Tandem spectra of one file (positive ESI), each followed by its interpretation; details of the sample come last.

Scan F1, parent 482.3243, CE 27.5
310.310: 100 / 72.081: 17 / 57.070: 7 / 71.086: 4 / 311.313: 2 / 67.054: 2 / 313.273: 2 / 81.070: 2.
Tentatively GP-NAE 18:0, CCCCCCCCCCCCCCCCCC(=O)NCCOP(=O)(O)OCC(O)CO or a related isomer (C23H48NO7P, [M+H]+).
Possible structures for C23H48NO7P [M+H]+ (probability): GP-NAE 18:0, CCCCCCCCCCCCCCCCCC(=O)NCCOP(=O)(O)OCC(O)CO 52%; CCCCCCCCCCCCCCCCCC(=O)C(CN)OP(=O)(O)OCC(O)CO 4%; not listed 44%
Peak formulas, by exact mass: 57.070 = C4H9+; 71.086 = C5H11+; 72.081 = C4H10N+; 310.310 = C20H40NO+

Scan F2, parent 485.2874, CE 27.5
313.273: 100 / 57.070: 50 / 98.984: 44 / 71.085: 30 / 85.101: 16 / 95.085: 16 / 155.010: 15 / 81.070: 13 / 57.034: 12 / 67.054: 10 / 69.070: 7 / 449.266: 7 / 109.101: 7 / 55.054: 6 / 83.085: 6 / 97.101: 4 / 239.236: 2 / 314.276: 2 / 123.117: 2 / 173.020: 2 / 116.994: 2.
A weak lead: LPG 16:0, C22H45O9P, [M+H]+.
Peak formulas, by exact mass: 55.054 = C4H7+; 57.034 = C3H5O+; 57.070 = C4H9+; 67.054 = C5H7+; 69.070 = C5H9+; 71.085 = C5H11+; 81.070 = C6H9+; 83.085 = C6H11+; 85.101 = C6H13+; 95.085 = C7H11+; 97.101 = C7H13+; 98.984 = H4O4P+; 109.101 = C8H13+; 155.010 = C3H8O5P+; 313.273 = C19H37O3+; 449.266 = C22H42O7P+ (2 H2O lost)

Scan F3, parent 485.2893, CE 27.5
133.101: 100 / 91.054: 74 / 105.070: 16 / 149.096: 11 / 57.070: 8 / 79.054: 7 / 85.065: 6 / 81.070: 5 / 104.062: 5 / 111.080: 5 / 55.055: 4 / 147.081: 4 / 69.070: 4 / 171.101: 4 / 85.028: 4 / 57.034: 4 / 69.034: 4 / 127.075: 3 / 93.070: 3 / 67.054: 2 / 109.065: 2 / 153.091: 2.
Likely CCCc1ccc(C2OC(C(O)CO)C3OC(c4ccc(CCC)cc4)OC(CCC)C3O2)cc1 (C29H40O6, [M+H]+). Class: Benzene and substituted derivatives.
Possible structures for C29H40O6 [M+H]+ (probability): CCCc1ccc(C2OC(C(O)CO)C3OC(c4ccc(CCC)cc4)OC(CCC)C3O2)cc1 85%; not listed 15%
Peak formulas, by exact mass: 55.055 = C4H7+; 57.070 = C4H9+; 69.070 = C5H9+; 79.054 = C6H7+; 81.070 = C6H9+; 85.065 = C5H9O+; 91.054 = C7H7+ benzyl/tropylium; 105.070 = C8H9+; 111.080 = C7H11O+; 133.101 = C10H13+; 147.081 = C10H11O+; 149.096 = C10H13O+; 171.101 = C9H15O3+

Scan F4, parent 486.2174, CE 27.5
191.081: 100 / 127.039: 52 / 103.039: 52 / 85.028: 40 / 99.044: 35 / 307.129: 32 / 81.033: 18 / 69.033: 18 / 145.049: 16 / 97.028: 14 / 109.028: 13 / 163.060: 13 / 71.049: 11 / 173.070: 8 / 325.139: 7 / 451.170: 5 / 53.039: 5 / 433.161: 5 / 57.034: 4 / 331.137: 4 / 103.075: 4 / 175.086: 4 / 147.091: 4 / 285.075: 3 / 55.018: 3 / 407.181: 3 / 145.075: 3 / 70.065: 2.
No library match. No confident formula. Fragments with one fitting formula: 163.060 C6H11O5+, 145.049 C6H9O4+, 127.039 C6H7O3+, 109.028 C6H5O2+, 103.039 C4H7O3+, 99.044 C5H7O2+, 97.028 C5H5O2+, 85.028 C4H5O2+, 81.033 C5H5O+, 71.049 C4H7O+, 69.033 C4H5O+.

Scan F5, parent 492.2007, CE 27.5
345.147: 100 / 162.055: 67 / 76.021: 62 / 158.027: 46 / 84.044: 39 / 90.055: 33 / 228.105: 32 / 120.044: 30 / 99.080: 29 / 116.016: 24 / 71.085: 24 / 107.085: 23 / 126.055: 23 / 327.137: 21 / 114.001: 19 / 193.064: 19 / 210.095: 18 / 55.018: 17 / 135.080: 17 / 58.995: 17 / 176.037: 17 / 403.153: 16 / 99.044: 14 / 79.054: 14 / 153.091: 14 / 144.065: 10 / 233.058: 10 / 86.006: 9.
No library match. Candidate ion formulas, none certain: C20H34N3O9S+ 0.12. Fragments with one fitting formula: 153.091 C9H13O2+, 144.065 C6H10NO3+, 135.080 C9H11O+, 126.055 C6H8NO2+, 107.085 C8H11+, 99.080 C6H11O+, 99.044 C5H7O2+, 90.055 C3H8NO2+, 84.044 C4H6NO+, 79.054 C6H7+, 71.085 C5H11+, 55.018 C3H3O+. Commonly read as 84.044 (glutamate or glutamine fragment), though other structures fit.

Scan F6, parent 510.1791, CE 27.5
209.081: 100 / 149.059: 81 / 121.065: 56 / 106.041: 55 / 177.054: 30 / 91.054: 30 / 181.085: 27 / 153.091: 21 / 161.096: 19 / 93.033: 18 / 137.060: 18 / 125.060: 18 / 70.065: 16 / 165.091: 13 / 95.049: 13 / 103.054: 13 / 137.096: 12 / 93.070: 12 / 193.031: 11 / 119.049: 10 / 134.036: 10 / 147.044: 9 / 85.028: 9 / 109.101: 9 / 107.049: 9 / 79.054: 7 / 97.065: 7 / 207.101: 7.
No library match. Candidate ion formulas, none certain: C24H32NO9S+ 0.62; C18H33NNaO14+ 0.37. Assuming C24H32NO9S+: peaks explained: 209.081 C11H13O4+, 207.101 C12H15O3+, 193.031 C10H9O2S+, 181.085 C10H13O3+, 177.054 C10H9O3+, 165.091 C10H13O2+, 161.096 C11H13O+, 153.091 C9H13O2+, 149.059 C9H9O2+, 147.044 C9H7O2+, 137.096 C9H13O+, 137.060 C8H9O2+, 125.060 C7H9O2+, 121.065 C8H9O+, 119.049 C8H7O+, 109.101 C8H13+, 107.049 C7H7O+, 103.054 C8H7+, 97.065 C6H9O+, 95.049 C6H7O+, 93.070 C7H9+, 93.033 C6H5O+, 91.054 C7H7+, 85.028 C4H5O2+, 79.054 C6H7+.

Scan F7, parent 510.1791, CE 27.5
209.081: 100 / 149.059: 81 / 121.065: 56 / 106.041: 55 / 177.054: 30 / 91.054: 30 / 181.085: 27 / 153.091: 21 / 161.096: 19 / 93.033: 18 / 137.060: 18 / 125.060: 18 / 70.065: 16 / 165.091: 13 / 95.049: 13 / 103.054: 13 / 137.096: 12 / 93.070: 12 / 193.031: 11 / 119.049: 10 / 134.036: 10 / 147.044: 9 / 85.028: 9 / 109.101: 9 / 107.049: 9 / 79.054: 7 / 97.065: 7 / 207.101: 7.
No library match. Candidate ion formulas, none certain: C24H32NO9S+ 0.62; C18H33NNaO14+ 0.37. Assuming C24H32NO9S+: main product ions: 209.081 C11H13O4+, 207.101 C12H15O3+, 193.031 C10H9O2S+, 181.085 C10H13O3+, 177.054 C10H9O3+, 165.091 C10H13O2+, 161.096 C11H13O+, 153.091 C9H13O2+, 149.059 C9H9O2+, 147.044 C9H7O2+, 137.096 C9H13O+, 137.060 C8H9O2+, 125.060 C7H9O2+, 121.065 C8H9O+, 119.049 C8H7O+, 109.101 C8H13+, 107.049 C7H7O+, 103.054 C8H7+, 97.065 C6H9O+, 95.049 C6H7O+, 93.070 C7H9+, 93.033 C6H5O+, 91.054 C7H7+, 85.028 C4H5O2+, 79.054 C6H7+.

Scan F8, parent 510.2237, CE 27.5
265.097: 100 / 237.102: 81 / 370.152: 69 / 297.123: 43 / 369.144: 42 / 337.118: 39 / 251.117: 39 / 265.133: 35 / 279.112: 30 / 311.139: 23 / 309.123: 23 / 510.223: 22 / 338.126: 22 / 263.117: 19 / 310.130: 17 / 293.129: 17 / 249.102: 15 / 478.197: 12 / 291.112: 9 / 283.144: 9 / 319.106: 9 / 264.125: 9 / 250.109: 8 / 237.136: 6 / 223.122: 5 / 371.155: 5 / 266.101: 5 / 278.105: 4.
Ion formula probably C27H32N3O7+.
Peak formulas, by exact mass: 223.122 = C15H15N2+; 237.102 = C15H13N2O+; 249.102 = C16H13N2O+; 251.117 = C16H15N2O+; 263.117 = C17H15N2O+; 265.097 = C16H13N2O2+; 265.133 = C17H17N2O+; 279.112 = C17H15N2O2+; 283.144 = C17H19N2O2+; 291.112 = C18H15N2O2+; 293.129 = C18H17N2O2+; 297.123 = C17H17N2O3+; 309.123 = C18H17N2O3+; 310.130 = C18H18N2O3+•; 311.139 = C18H19N2O3+; 319.106 = C19H15N2O3+; 337.118 = C19H17N2O4+; 338.126 = C19H18N2O4+•; 369.144 = C20H21N2O5+; 370.152 = C20H22N2O5+•; 478.197 = C26H28N3O6+ (CH4O lost); 510.223 = precursor

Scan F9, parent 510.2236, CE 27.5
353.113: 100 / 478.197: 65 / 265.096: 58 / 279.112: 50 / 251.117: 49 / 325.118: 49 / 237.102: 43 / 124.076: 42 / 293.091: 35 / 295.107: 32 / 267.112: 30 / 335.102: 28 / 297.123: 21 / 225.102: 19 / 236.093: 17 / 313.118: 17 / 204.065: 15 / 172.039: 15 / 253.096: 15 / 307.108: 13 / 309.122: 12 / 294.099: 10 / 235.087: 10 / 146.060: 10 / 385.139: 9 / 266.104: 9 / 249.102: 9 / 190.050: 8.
Ion C27H32N3O7+, likely [M+H]+ of C27H31N3O7; structure open.
Peak formulas, by exact mass: 124.076 = C7H10NO+; 146.060 = C9H8NO+; 172.039 = C10H6NO2+; 190.050 = C10H8NO3+; 204.065 = C11H10NO3+; 225.102 = C14H13N2O+; 235.087 = C15H11N2O+; 236.093 = C15H12N2O+•; 237.102 = C15H13N2O+; 249.102 = C16H13N2O+; 251.117 = C16H15N2O+; 253.096 = C15H13N2O2+; 265.096 = C16H13N2O2+; 267.112 = C16H15N2O2+; 279.112 = C17H15N2O2+; 293.091 = C17H13N2O3+; 294.099 = C17H14N2O3+•; 295.107 = C17H15N2O3+; 297.123 = C17H17N2O3+; 307.108 = C18H15N2O3+; 309.122 = C18H17N2O3+; 313.118 = C17H17N2O4+; 325.118 = C18H17N2O4+; 335.102 = C19H15N2O4+; 353.113 = C19H17N2O5+; 385.139 = C20H21N2O6+; 478.197 = C26H28N3O6+ (CH4O lost)

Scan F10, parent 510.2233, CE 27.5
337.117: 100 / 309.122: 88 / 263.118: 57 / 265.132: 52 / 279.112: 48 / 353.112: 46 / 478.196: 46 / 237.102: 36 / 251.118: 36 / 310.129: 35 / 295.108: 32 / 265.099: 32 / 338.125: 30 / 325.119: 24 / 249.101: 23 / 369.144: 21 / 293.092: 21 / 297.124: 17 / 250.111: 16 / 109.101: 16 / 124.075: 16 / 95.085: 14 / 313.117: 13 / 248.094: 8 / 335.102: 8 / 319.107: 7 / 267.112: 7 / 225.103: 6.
Ion formula probably C27H32N3O7+.
Peak formulas, by exact mass: 95.085 = C7H11+; 109.101 = C8H13+; 124.075 = C7H10NO+; 225.103 = C14H13N2O+; 237.102 = C15H13N2O+; 249.101 = C16H13N2O+; 250.111 = C16H14N2O+•; 251.118 = C16H15N2O+; 263.118 = C17H15N2O+; 265.132 = C17H17N2O+; 267.112 = C16H15N2O2+; 279.112 = C17H15N2O2+; 293.092 = C17H13N2O3+; 295.108 = C17H15N2O3+; 297.124 = C17H17N2O3+; 309.122 = C18H17N2O3+; 310.129 = C15H20NO6+; 313.117 = C17H17N2O4+; 319.107 = C19H15N2O3+; 325.119 = C18H17N2O4+; 335.102 = C19H15N2O4+; 337.117 = C19H17N2O4+; 338.125 = C19H18N2O4+•; 353.112 = C19H17N2O5+; 369.144 = C20H21N2O5+; 478.196 = C26H28N3O6+ (CH4O lost)

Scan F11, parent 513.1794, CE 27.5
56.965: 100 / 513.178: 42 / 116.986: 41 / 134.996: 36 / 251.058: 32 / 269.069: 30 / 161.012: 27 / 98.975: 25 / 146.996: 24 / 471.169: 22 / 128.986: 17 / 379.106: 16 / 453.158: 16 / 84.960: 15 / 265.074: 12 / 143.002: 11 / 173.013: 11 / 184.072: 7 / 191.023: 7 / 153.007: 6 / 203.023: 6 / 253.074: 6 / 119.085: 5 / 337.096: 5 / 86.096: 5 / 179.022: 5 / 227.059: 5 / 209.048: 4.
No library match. No confident formula. Neutral losses: C2H2O to 471.169, C2H4O2 to 453.158. Fragments with one fitting formula: 119.085 C9H11+, 86.096 C5H12N+.

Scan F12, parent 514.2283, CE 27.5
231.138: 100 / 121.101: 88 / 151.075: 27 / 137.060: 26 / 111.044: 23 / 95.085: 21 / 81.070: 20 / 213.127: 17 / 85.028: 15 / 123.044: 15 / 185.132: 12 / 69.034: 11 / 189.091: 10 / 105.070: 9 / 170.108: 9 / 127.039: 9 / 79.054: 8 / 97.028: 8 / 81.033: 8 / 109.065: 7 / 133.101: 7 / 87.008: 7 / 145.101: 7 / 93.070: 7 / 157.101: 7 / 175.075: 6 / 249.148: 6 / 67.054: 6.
Ion C24H36NO11+, likely [M+NH4]+ of C24H32O11; structure open.
Peak formulas, by exact mass: 67.054 = C5H7+; 69.034 = C4H5O+; 79.054 = C6H7+; 81.033 = C5H5O+; 81.070 = C6H9+; 85.028 = C4H5O2+; 87.008 = C3H3O3+; 93.070 = C7H9+; 95.085 = C7H11+; 97.028 = C5H5O2+; 105.070 = C8H9+; 109.065 = C7H9O+; 111.044 = C6H7O2+; 121.101 = C9H13+; 123.044 = C7H7O2+; 127.039 = C6H7O3+; 133.101 = C10H13+; 137.060 = C8H9O2+; 145.101 = C11H13+; 151.075 = C9H11O2+; 157.101 = C12H13+; 175.075 = C11H11O2+; 185.132 = C14H17+; 189.091 = C12H13O2+; 213.127 = C15H17O+; 231.138 = C15H19O2+; 249.148 = C15H21O3+

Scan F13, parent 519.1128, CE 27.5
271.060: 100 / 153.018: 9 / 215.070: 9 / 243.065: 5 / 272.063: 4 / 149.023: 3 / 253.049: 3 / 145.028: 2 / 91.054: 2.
Likely O=C(O)CC(=O)OCC1OC(Oc2cc(O)c3c(=O)cc(-c4ccc(O)cc4)oc3c2)C(O)C(O)C1O or a close isomer (C24H22O13, [M+H]+).
Peak formulas, by exact mass: 153.018 = C7H5O4+; 215.070 = C13H11O3+; 243.065 = C14H11O4+; 271.060 = C15H11O5+

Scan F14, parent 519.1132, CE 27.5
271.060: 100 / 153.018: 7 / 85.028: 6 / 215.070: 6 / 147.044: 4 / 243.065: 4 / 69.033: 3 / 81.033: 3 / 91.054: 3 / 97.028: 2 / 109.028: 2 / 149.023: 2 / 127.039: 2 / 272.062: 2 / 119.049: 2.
Likely O=C(O)CC(=O)OCC1OC(Oc2cc(O)c3c(=O)cc(-c4ccc(O)cc4)oc3c2)C(O)C(O)C1O or a close isomer (C24H22O13, [M+H]+).
Peak formulas, by exact mass: 85.028 = C4H5O2+; 153.018 = C7H5O4+; 215.070 = C13H11O3+; 271.060 = C15H11O5+

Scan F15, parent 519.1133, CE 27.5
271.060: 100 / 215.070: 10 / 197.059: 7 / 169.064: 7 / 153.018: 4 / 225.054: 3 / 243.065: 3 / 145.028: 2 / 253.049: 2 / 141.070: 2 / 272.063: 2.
Likely O=C(O)CC(=O)OCC1OC(Oc2cc(O)c3c(=O)cc(-c4ccc(O)cc4)oc3c2)C(O)C(O)C1O or a close isomer (C24H22O13, [M+H]+).
Peak formulas, by exact mass: 153.018 = C7H5O4+; 169.064 = C12H9O+; 197.059 = C13H9O2+; 215.070 = C13H11O3+; 271.060 = C15H11O5+

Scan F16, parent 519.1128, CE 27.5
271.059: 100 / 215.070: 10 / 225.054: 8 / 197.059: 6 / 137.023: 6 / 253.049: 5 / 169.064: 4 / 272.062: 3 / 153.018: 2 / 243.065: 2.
Likely O=C(O)CC(=O)OCC1OC(Oc2cc(O)c3c(=O)cc(-c4ccc(O)cc4)oc3c2)C(O)C(O)C1O or a close isomer (C24H22O13, [M+H]+).
Peak formulas, by exact mass: 137.023 = C7H5O3+; 169.064 = C12H9O+; 197.059 = C13H9O2+; 215.070 = C13H11O3+; 225.054 = C14H9O3+; 253.049 = C15H9O4+; 271.059 = C15H11O5+

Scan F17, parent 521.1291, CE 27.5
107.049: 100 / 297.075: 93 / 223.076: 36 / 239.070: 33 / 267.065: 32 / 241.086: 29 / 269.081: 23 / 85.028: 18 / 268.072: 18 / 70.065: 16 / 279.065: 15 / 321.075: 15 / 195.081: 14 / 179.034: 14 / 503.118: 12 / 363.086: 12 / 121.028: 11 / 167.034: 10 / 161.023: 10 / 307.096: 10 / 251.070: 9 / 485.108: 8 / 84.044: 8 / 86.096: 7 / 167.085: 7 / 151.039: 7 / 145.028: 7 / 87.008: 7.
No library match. No confident formula. Neutral losses: H2O to 503.118. Fragments with one fitting formula: 107.049 C7H7O+, 87.008 C3H3O3+, 86.096 C5H12N+, 85.028 C4H5O2+, 84.044 C4H6NO+, 70.065 C4H8N+. Commonly read as 70.065 (proline immonium), though other structures fit.

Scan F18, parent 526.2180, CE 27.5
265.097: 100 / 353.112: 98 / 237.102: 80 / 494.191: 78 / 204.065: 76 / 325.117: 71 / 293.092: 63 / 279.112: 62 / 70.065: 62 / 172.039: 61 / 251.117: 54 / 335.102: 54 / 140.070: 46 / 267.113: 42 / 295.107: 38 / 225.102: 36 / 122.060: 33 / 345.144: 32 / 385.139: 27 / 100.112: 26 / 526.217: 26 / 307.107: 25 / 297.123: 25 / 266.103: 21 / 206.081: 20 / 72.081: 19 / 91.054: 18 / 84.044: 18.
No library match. Candidate ion formulas, none certain: C27H32N3O8+ 0.61. The first would be C27H31N3O8 as [M+H]+. Assuming C27H32N3O8+: fragment formulas: 494.191 C26H28N3O7+, 385.139 C20H21N2O6+, 353.112 C19H17N2O5+, 345.144 C18H21N2O5+, 335.102 C19H15N2O4+, 325.117 C18H17N2O4+, 307.107 C18H15N2O3+, 297.123 C17H17N2O3+, 295.107 C17H15N2O3+, 293.092 C17H13N2O3+, 279.112 C17H15N2O2+, 267.113 C16H15N2O2+, 265.097 C16H13N2O2+, 251.117 C16H15N2O+, 237.102 C15H13N2O+, 225.102 C14H13N2O+, 206.081 C11H12NO3+, 204.065 C11H10NO3+, 172.039 C10H6NO2+, 140.070 C7H10NO2+, 122.060 C7H8NO+, 100.112 C6H14N+, 91.054 C7H7+, 84.044 C4H6NO+, 72.081 C4H10N+, 70.065 C4H8N+. Neutral losses: CH4O to 494.191.

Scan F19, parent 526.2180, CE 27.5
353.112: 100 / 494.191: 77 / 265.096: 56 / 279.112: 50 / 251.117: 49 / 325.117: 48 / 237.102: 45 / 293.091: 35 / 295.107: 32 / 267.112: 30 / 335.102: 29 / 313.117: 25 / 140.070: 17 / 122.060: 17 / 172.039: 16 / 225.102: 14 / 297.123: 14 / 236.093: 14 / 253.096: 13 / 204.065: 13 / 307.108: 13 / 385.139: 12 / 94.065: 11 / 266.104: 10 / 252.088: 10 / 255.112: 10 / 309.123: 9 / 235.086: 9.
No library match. Candidate ion formulas, none certain: C27H32N3O8+ 0.35. Neutral losses: CH4O to 494.191. Fragments with one fitting formula: 140.070 C7H10NO2+, 122.060 C7H8NO+, 94.065 C6H8N+.

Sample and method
Source given for the study: Glycine max
Instrument: Q Exactive
Study: Reference metabolome of Glycine max, several tissues, redundant spectra removed
